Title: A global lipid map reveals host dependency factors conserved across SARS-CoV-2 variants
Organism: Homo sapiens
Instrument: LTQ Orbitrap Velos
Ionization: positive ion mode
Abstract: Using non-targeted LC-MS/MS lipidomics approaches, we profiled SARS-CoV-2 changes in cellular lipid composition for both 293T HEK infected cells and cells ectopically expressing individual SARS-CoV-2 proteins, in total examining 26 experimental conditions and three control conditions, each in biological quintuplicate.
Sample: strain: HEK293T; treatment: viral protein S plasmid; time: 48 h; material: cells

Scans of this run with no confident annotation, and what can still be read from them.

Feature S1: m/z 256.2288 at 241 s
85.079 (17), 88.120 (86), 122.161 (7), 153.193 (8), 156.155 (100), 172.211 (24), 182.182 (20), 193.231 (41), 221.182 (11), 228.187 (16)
Ion formula probably C15H30NO2+. This scan alone may not settle the call. Much of the strong signal is not assigned to this ion.

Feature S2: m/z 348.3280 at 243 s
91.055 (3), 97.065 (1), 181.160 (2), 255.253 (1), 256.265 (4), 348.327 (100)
Likely formula C23H42NO ([M]+, ion C23H42NO+). (p = 0.85).
Chance of each structure for C23H42NO [M]+: C[N+](C)(CCCCCCCCCCCCCCO)Cc1ccccc1 (in silico): 16%; something else: 84%
Peaks: 91.055 C7H7+; 97.065 C6H9O+; 181.160 C12H21O+ (C11H21N lost); 256.265 C16H34NO+ (C7H8 lost); 348.327 C23H42NO+ (precursor)

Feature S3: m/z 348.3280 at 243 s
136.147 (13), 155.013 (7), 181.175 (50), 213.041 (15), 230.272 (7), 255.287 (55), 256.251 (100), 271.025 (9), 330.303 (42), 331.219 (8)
The ion is C23H42NO+. This scan alone may not settle the call. Much of the strong signal is not assigned to this ion.

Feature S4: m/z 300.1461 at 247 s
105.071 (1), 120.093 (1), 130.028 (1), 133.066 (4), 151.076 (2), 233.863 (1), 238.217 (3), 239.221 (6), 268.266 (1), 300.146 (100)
Small ions: 151.076 C9H11O2+, 105.071 C8H9+.

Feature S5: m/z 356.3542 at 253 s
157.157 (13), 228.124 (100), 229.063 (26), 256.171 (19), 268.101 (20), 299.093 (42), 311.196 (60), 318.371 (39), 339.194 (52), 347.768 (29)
Ion formula probably C22H46NO2+. Much of the strong signal is not assigned to this ion.

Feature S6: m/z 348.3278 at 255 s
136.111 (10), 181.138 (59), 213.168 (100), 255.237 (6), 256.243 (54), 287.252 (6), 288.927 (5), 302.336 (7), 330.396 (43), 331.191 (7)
Ion formula probably C23H42NO+. Much of the strong signal is not assigned to this ion.

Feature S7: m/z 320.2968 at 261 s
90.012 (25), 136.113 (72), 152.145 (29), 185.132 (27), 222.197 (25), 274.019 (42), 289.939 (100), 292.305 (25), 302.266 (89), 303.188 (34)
Ion formula probably C21H38NO+. This scan alone may not settle the call. Much of the strong signal is not assigned to this ion.

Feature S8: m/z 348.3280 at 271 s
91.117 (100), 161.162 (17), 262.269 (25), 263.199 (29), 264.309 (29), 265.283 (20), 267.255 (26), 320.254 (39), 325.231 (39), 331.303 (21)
The ion is C23H42NO+. This scan alone may not settle the call. Much of the strong signal is not assigned to this ion.
